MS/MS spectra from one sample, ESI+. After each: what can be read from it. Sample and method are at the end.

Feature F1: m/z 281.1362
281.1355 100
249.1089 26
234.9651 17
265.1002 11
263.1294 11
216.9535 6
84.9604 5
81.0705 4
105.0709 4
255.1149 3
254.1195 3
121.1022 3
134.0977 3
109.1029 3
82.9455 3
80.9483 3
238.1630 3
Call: Best ion formula, uncertain: C13H22NaO5+. A better scan would help confirm this. Observed at 3.6 min.

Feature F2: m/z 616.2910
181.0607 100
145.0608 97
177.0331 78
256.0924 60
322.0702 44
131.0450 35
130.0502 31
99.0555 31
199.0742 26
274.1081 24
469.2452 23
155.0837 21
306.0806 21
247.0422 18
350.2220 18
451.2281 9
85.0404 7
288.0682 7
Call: Fragments with one fitting formula: 145.0608 C5H9N2O3+, 130.0502 C5H8NO3+, 99.0555 C4H7N2O+, 85.0404 C3H5N2O+. Observed at 3.6 min.

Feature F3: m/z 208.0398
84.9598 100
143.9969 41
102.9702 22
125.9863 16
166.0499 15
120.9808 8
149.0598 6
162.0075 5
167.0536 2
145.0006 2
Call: Probably not a sample metabolite as such: calcium adduct ion, CaC7H10N3O2+. Observed at 3.5 min.

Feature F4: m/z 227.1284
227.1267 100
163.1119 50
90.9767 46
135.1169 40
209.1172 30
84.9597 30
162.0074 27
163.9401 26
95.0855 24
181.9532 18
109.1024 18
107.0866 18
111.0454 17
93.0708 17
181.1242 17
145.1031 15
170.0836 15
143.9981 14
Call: Best ion formula, uncertain: C12H19O4+. Observed at 3.6 min.

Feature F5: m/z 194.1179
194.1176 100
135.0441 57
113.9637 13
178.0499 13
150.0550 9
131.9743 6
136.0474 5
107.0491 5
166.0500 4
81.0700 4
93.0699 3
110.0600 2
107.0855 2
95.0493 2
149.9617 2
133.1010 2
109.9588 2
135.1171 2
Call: C11H16NO2+; most likely C11H15NO2 as [M+H]+. No structure assigned. Observed at 3.6 min.
Assigned peaks: m/z 81.0700 C6H9+; m/z 93.0699 C7H9+; m/z 107.0491 C7H7O+ loss of C4H9NO; m/z 135.0441 C8H7O2+ loss of C3H9N; m/z 150.0550 C8H8NO2+ loss of C3H8; m/z 194.1176 C11H16NO2+ (precursor)

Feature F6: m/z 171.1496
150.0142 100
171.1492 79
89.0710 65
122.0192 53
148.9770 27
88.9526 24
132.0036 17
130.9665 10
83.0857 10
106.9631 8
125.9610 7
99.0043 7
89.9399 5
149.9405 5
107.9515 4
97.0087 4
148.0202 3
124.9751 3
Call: Best ion formula, uncertain: C9H19N2O+. The call may need more than this one scan. Some main peaks are unassigned, so the spectrum may be mixed. Observed at 3.5 min.

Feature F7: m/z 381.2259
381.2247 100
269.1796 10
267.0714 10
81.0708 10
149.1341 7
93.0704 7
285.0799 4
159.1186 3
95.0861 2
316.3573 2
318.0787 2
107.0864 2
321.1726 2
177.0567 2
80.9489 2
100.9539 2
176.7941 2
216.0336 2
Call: Fragments with one fitting formula: 95.0861 C7H11+, 93.0704 C7H9+. Observed at 3.6 min.

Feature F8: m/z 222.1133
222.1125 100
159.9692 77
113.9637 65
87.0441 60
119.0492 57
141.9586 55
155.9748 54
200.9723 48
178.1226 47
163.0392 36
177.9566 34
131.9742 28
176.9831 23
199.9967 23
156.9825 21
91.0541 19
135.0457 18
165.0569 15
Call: Best ion formula, uncertain: C12H16NO3+. Some main peaks are unassigned, so the spectrum may be mixed. Observed at 3.6 min.

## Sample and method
Organism: Zea mays with Bacillus subtilis
Instrument: Q-Exactive
Preparation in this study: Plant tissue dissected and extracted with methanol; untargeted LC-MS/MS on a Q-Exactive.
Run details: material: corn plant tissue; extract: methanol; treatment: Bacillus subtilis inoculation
Dataset: Corn-Bacillus Interaction V
Keywords: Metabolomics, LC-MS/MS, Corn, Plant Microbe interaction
